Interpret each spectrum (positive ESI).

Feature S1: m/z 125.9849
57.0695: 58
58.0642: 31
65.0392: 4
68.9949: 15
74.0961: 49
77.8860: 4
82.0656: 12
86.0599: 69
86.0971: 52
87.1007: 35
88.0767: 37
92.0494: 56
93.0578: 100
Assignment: Unassigned. Retention 956 s.

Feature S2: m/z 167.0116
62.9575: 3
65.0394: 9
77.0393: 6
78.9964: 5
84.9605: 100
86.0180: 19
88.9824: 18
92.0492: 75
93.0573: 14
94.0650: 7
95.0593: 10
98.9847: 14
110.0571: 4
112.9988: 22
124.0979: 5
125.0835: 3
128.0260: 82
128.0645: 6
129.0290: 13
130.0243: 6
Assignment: Fragments with one fitting formula: 92.0492 C6H6N+. Retention 966 s.

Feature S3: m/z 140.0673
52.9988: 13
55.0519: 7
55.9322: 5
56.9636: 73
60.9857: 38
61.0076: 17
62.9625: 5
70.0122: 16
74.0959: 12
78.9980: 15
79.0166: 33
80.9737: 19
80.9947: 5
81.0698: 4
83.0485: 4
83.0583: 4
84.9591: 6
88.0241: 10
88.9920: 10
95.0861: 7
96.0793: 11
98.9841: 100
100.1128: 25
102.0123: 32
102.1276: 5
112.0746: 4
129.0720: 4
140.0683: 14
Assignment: Tentative composition C5H11NNaO2+. The call may need more than this one scan. Some main peaks are unassigned, so the spectrum may be mixed. Retention 951 s.

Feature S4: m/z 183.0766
58.0647: 5
84.9590: 18
97.9688: 14
98.9845: 100 (H4O4P+)
103.9567: 8
127.0148: 3
141.0692: 4
Assignment: [M+H]+ of C6H15O4P; best candidate, uncertain: Triethyl phosphate, CCOP(=O)(OCC)OCC. The call may need more than this one scan. Confidence 0.55. Retention 954 s.
Chance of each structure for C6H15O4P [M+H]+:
- Triethyl phosphate, CCOP(=O)(OCC)OCC (0.55)
- other (0.45)

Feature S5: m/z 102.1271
51.0219: 7
58.0645: 100 (C3H8N+)
60.0442: 4
60.0806: 4
61.0488: 14
72.0809: 17 (C4H10N+)
74.0961: 50 (C4H12N+)
77.0381: 5
78.0358: 17
102.1280: 60 (C6H16N+ (precursor))
Assignment: [M+H]+ of C6H15N; best candidate, uncertain: Triethylamine, CCN(CC)CC. Likely class: Organonitrogen compounds. Confidence 0.62. Retention 997 s.
Chance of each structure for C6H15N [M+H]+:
- Triethylamine, CCN(CC)CC (0.62)
- other (0.38)

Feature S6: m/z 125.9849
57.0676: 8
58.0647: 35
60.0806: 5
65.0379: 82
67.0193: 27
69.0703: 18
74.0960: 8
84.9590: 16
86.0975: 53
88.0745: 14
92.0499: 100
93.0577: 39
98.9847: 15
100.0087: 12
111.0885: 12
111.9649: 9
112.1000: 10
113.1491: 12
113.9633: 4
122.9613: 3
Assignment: Unassigned. Retention 999 s.

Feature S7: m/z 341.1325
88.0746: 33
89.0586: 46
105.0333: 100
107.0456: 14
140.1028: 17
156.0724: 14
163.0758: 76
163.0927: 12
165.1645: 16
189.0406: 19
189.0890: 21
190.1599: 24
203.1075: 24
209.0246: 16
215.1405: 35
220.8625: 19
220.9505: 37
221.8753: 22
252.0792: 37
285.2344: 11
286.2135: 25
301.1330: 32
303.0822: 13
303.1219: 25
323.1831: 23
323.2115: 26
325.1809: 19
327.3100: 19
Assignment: Tentative composition C18H22NaO5+. Retention 972 s.

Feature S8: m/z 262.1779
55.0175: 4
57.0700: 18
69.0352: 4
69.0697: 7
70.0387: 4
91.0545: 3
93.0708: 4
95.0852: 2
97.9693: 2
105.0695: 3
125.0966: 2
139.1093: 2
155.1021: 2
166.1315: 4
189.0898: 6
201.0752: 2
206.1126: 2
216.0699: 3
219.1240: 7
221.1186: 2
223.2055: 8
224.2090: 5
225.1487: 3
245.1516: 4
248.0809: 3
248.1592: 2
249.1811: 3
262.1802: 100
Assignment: The ion is C16H24NO2+. Retention 964 s.

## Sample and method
Organism or sample type: Streptomyces sp.
Strain: CBMAI 2043
Extract: XAD resin adsorption
Material: culture broth
Medium: GYM
Dataset: Endophytic Streptomyces sp. CBMAI 2043
